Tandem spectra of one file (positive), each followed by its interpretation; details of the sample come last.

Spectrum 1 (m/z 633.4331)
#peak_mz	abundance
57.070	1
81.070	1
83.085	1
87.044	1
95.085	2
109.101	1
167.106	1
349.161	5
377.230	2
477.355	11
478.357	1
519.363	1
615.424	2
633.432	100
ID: Mass differences fit H2O to 615.424. Low-mass fragments fit 109.101 C8H13+, 95.085 C7H11+, 87.044 C4H7O2+, 83.085 C6H11+, 81.070 C6H9+, 57.070 C4H9+. No formula scored well. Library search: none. Observed at 9.4 min.

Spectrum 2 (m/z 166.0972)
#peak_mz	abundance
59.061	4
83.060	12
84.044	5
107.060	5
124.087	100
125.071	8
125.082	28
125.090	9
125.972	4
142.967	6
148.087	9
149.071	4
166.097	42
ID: C8H12N3O+; most likely C8H11N3O as [M+H]+. No structure assigned. Observed at 9.4 min.
Annotated peaks: m/z 166.097 C8H12N3O+ (precursor) | m/z 148.087 C8H10N3+ | m/z 125.071 C6H9N2O+ | m/z 124.087 C6H10N3+ | m/z 107.060 C6H7N2+ | m/z 84.044 C4H6NO+ | m/z 83.060 C4H7N2+
Ranked candidates for C8H11N3O [M+H]+: N-(2,5-dimethylpyrimidin-4-yl)acetamide, CC(=O)Nc1nc(C)ncc1C (in silico): 0.09 | CC(=O)Nc1cnc(C)nc1C (in silico): 0.04 | CC(=O)Nc1nc(C)cnc1C (in silico): 0.04 | something else: 0.83

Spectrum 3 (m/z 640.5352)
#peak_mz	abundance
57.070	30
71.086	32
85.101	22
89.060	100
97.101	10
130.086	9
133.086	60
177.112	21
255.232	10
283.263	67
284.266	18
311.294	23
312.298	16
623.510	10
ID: Tentatively CCCCCCCCCCCCCCCCCCOCCOCCOCCOCCOCCOCCOCCOCCO or a related isomer (C34H70O9, [M+NH4]+). Observed at 9.4 min.
Annotated peaks: m/z 623.510 C34H71O9+ | m/z 311.294 C20H39O2+ | m/z 283.263 C18H35O2+ | m/z 255.232 C16H31O2+ | m/z 97.101 C7H13+ | m/z 85.101 C6H13+ | m/z 71.086 C5H11+ | m/z 57.070 C4H9+
Ranked candidates for C34H70O9 [M+NH4]+: CCCCCCCCCCCCCCCCCCOCCOCCOCCOCCOCCOCCOCCOCCO: 0.37 | something else: 0.63

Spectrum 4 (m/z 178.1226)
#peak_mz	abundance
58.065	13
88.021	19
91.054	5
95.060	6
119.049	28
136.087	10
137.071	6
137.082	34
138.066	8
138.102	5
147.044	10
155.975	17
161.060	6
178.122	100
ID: C11H16NO+; most likely C11H16NO as [M]+. No structure assigned. Observed at 9.4 min.

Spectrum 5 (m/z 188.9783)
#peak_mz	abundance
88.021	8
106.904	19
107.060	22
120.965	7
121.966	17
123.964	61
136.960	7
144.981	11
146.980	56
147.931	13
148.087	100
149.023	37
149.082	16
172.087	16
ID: No formula scored well. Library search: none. Observed at 9.4 min.

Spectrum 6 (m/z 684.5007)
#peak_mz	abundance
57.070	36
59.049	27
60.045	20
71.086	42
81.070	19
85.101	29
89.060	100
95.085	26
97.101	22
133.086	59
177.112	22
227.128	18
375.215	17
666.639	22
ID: Low-mass fragments fit 133.086 C6H13O3+, 97.101 C7H13+, 95.085 C7H11+, 89.060 C4H9O2+, 85.101 C6H13+, 81.070 C6H9+, 71.086 C5H11+, 60.045 C2H6NO+, 59.049 C3H7O+, 57.070 C4H9+. Possible markers: 133.086 (polyethylene glycol unit), 89.060 (polyethylene glycol unit). No formula scored well. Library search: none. Observed at 9.4 min.

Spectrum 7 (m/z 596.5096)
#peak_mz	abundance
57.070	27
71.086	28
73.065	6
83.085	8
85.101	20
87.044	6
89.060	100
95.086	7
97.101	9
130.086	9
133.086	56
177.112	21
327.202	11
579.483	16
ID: Tentatively CCCCCCCCCCCCCCCCCCOCCOCCOCCOCCOCCOCCOCCO or a related isomer (C32H66O8, [M+NH4]+). Observed at 9.4 min.
Annotated peaks: m/z 579.483 C32H67O8+ | m/z 327.202 C14H31O8+ | m/z 97.101 C7H13+ | m/z 95.086 C7H11+ | m/z 87.044 C4H7O2+ | m/z 85.101 C6H13+ | m/z 83.085 C6H11+ | m/z 73.065 C4H9O+ | m/z 71.086 C5H11+ | m/z 57.070 C4H9+
Ranked candidates for C32H66O8 [M+NH4]+: CCCCCCCCCCCCCCCCCCOCCOCCOCCOCCOCCOCCOCCO: 0.51 | something else: 0.49

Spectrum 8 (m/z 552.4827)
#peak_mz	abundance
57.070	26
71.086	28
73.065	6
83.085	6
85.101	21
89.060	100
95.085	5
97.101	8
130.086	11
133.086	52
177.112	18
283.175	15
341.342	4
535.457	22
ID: Tentatively CCCCCCCCCCCCCCCCCCOCCOCCOCCOCCOCCOCCO or a related isomer (C30H62O7, [M+NH4]+). Observed at 9.4 min.
Annotated peaks: m/z 535.457 C30H63O7+ | m/z 283.175 C12H27O7+ | m/z 97.101 C7H13+ | m/z 95.085 C7H11+ | m/z 85.101 C6H13+ | m/z 83.085 C6H11+ | m/z 73.065 C4H9O+ | m/z 71.086 C5H11+ | m/z 57.070 C4H9+
Ranked candidates for C30H62O7 [M+NH4]+: CCCCCCCCCCCCCCCCCCOCCOCCOCCOCCOCCOCCO: 0.66 | something else: 0.34

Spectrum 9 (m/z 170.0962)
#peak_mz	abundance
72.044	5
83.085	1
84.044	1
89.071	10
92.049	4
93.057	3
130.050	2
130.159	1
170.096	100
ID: Composition C12H12N+; not identified further. May be an in-source fragment. Observed at 9.4 min.

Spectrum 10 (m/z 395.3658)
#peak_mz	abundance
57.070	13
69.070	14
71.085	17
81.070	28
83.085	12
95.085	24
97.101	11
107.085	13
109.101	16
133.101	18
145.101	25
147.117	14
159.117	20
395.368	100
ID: C29H47+; most likely C29H50O2 as [M+H-2H2O]+. No structure assigned. Observed at 9.4 min.
Annotated peaks: m/z 395.368 C29H47+ (precursor) | m/z 159.117 C12H15+ | m/z 147.117 C11H15+ | m/z 145.101 C11H13+ | m/z 133.101 C10H13+ | m/z 109.101 C8H13+ | m/z 107.085 C8H11+ | m/z 97.101 C7H13+ | m/z 95.085 C7H11+ | m/z 83.085 C6H11+ | m/z 81.070 C6H9+ | m/z 71.085 C5H11+ | m/z 69.070 C5H9+ | m/z 57.070 C4H9+

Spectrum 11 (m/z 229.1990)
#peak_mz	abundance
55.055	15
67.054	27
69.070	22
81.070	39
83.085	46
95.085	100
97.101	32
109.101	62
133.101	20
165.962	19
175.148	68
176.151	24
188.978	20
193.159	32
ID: Composition C13H26NO2+; not identified further. What was isolated is the M+1 isotope of that ion. Observed at 9.5 min.

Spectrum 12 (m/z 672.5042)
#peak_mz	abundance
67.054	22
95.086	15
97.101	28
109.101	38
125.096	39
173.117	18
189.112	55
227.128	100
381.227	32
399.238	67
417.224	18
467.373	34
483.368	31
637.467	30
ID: Best ion formula, uncertain: C37H70NO9+. Observed at 9.5 min.
Annotated peaks: m/z 637.467 C37H65O8+ | m/z 483.368 C28H51O6+ | m/z 467.373 C28H51O5+ | m/z 399.238 C21H35O7+ | m/z 227.128 C12H19O4+ | m/z 189.112 C9H17O4+ | m/z 173.117 C9H17O3+ | m/z 109.101 C8H13+ | m/z 97.101 C7H13+ | m/z 95.086 C7H11+ | m/z 67.054 C5H7+

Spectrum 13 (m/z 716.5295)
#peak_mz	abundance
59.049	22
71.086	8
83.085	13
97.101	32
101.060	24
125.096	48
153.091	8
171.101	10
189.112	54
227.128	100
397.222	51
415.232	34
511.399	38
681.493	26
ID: Best ion formula, uncertain: C39H74NO10+. Observed at 9.5 min.
Annotated peaks: m/z 681.493 C39H69O9+ | m/z 511.399 C30H55O6+ | m/z 415.232 C21H35O8+ | m/z 227.128 C12H19O4+ | m/z 189.112 C9H17O4+ | m/z 171.101 C9H15O3+ | m/z 153.091 C9H13O2+ | m/z 101.060 C5H9O2+ | m/z 97.101 C7H13+ | m/z 83.085 C6H11+ | m/z 71.086 C5H11+ | m/z 59.049 C3H7O+

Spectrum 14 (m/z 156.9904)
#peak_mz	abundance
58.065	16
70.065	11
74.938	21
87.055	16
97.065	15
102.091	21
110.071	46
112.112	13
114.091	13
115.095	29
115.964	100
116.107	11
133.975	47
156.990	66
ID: No formula scored well. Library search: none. Observed at 9.5 min.

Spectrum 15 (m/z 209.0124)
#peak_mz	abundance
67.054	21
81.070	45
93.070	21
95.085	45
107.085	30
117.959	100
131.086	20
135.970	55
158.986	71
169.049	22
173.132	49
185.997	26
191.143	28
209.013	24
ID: Low-mass fragments fit 67.054 C5H7+. No formula scored well. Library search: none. Observed at 9.5 min.

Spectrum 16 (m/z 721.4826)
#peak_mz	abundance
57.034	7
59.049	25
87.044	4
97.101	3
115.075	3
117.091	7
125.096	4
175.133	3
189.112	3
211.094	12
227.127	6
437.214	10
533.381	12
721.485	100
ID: Best ion formula, uncertain: C39H70NaO10+. Observed at 9.5 min.
Annotated peaks: m/z 721.485 C39H70NaO10+ (precursor) | m/z 533.381 C30H54NaO6+ | m/z 437.214 C21H34NaO8+ | m/z 227.127 C12H19O4+ | m/z 211.094 C9H16NaO4+ | m/z 189.112 C9H17O4+ | m/z 175.133 C9H19O3+ | m/z 117.091 C6H13O2+ | m/z 115.075 C6H11O2+ | m/z 97.101 C7H13+ | m/z 87.044 C4H7O2+ | m/z 59.049 C3H7O+ | m/z 57.034 C3H5O+

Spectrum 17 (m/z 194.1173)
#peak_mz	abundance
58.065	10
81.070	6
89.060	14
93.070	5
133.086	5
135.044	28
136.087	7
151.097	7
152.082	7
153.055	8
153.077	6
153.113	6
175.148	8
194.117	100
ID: C11H16NO2+; most likely C11H15NO2 as [M+H]+. No structure assigned. Observed at 9.5 min.
Annotated peaks: m/z 194.117 C11H16NO2+ (precursor) | m/z 135.044 C8H7O2+ | m/z 93.070 C7H9+ | m/z 81.070 C6H9+ | m/z 58.065 C3H8N+

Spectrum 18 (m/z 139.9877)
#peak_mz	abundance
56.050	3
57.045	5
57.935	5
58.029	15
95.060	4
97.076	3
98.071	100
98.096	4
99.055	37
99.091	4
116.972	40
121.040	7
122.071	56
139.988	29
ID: No formula scored well. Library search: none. Observed at 9.5 min.

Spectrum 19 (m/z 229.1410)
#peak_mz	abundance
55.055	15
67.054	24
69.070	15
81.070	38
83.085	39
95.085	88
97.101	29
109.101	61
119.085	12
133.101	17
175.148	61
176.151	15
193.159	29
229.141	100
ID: No formula scored well. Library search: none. Observed at 9.5 min.

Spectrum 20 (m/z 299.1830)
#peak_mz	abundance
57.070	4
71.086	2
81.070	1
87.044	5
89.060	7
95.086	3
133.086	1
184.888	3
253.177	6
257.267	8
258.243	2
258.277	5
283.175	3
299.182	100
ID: C14H28NaO5+; most likely C14H28O5 as [M+Na]+. No structure assigned. Another ion of the same compound would help confirm this. Observed at 9.5 min.
Annotated peaks: m/z 299.182 C14H28NaO5+ (precursor) | m/z 253.177 C13H26NaO3+ | m/z 133.086 C6H13O3+ | m/z 95.086 C7H11+ | m/z 89.060 C4H9O2+ | m/z 87.044 C4H7O2+ | m/z 81.070 C6H9+ | m/z 71.086 C5H11+ | m/z 57.070 C4H9+

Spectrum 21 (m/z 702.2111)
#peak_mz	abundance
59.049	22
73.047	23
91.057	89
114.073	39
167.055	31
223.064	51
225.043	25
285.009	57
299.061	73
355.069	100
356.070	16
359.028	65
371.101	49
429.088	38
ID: Likely siloxane background ion. Observed at 9.5 min.

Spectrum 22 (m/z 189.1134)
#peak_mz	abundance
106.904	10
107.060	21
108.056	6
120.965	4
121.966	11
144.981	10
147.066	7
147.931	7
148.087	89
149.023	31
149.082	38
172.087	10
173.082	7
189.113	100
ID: Composition C10H13N4+; not identified further. This scan alone may not settle the call. Observed at 9.5 min.
Annotated peaks: m/z 189.113 C10H13N4+ (precursor) | m/z 173.082 C9H9N4+ | m/z 172.087 C10H10N3+ | m/z 149.082 C7H9N4+ | m/z 148.087 C8H10N3+ | m/z 147.066 C7H7N4+ | m/z 108.056 C5H6N3+ | m/z 107.060 C6H7N2+

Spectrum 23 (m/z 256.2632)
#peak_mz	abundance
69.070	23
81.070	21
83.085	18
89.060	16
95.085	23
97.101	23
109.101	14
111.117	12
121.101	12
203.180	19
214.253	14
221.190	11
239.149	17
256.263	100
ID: C16H34NO+; most likely C16H33NO as [M+H]+. No structure assigned. Observed at 9.6 min.
Annotated peaks: m/z 256.263 C16H34NO+ (precursor) | m/z 214.253 C14H32N+ | m/z 121.101 C9H13+ | m/z 111.117 C8H15+ | m/z 109.101 C8H13+ | m/z 97.101 C7H13+ | m/z 95.085 C7H11+ | m/z 83.085 C6H11+ | m/z 81.070 C6H9+ | m/z 69.070 C5H9+
Ranked candidates: Palmitamide, CCCCCCCCCCCCCCCC(N)=O as [M+H]+: 0.30 | hexadec-9-en-2-one, CCCCCCC=CCCCCCCC(C)=O as [M+NH4]+: 0.03 | something else: 0.67

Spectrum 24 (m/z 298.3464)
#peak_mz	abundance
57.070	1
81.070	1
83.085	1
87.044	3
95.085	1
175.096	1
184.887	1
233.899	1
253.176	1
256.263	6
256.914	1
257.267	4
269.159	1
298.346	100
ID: Best ion formula, uncertain: C20H44N+. This scan alone may not settle the call. Observed at 9.6 min.

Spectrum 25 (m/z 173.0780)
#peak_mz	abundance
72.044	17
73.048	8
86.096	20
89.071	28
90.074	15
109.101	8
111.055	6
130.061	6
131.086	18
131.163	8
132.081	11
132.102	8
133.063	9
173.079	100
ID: Low-mass fragments fit 111.055 C5H7N2O+. No formula scored well. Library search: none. Observed at 9.6 min.

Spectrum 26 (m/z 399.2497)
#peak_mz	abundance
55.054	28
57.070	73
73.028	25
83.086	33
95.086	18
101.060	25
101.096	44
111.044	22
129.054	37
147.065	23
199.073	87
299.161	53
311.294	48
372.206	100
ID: Tri(butoxyethyl)phosphate, CCCCOCCOP(=O)(OCCOCCCC)OCCOCCCC; C18H39O7P, [M+H]+. No standard was run. Likely class: Organic phosphoric acids and derivatives. Observed at 9.6 min.
Annotated peaks: m/z 299.161 C12H28O6P+ from *OP(=O)(OCCOCCCC)OCCOCCCC | m/z 199.073 C6H16O5P+ | m/z 147.065 C6H11O4+ | m/z 129.054 C6H9O3+ | m/z 111.044 C6H7O2+ | m/z 101.096 C6H13O+ from *CCOCCCC | m/z 101.060 C5H9O2+ | m/z 95.086 C7H11+ | m/z 83.086 C6H11+ | m/z 73.028 C3H5O2+ | m/z 57.070 C4H9+ from *CCCC | m/z 55.054 C4H7+
Ranked candidates for C18H39O7P [M+H]+: Tri(butoxyethyl)phosphate, CCCCOCCOP(=O)(OCCOCCCC)OCCOCCCC: 0.91 | something else: 0.09

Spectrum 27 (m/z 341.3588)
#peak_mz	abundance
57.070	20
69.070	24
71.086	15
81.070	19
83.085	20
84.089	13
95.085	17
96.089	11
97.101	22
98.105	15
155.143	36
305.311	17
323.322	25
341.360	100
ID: Low-mass fragments fit 97.101 C7H13+, 95.085 C7H11+, 83.085 C6H11+, 81.070 C6H9+, 71.086 C5H11+, 69.070 C5H9+, 57.070 C4H9+. No formula scored well. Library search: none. Observed at 9.6 min.

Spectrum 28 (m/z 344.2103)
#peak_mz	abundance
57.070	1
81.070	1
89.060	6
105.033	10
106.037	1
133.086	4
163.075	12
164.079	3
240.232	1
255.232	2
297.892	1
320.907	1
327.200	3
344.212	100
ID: Low-mass fragments fit 133.086 C6H13O3+, 89.060 C4H9O2+. Possible markers: 133.086 (polyethylene glycol unit), 89.060 (polyethylene glycol unit). No formula scored well. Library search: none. Observed at 9.6 min.

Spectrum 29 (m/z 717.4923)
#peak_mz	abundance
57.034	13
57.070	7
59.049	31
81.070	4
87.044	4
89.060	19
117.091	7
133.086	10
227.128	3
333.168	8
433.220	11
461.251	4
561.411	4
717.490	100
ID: Low-mass fragments fit 133.086 C6H13O3+, 117.091 C6H13O2+, 89.060 C4H9O2+, 87.044 C4H7O2+, 81.070 C6H9+, 59.049 C3H7O+, 57.070 C4H9+, 57.034 C3H5O+. Possible markers: 133.086 (polyethylene glycol unit), 89.060 (polyethylene glycol unit). No formula scored well. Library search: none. Observed at 9.7 min.

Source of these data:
Source given for the study: built environment
Acquired on: Q Exactive
Sample: setting: office building; method: C18 positive ESI Q Exactive Plus; material: plastic surface swab; extract: 50% ethanol; surface location: elevator_callButton
Dataset: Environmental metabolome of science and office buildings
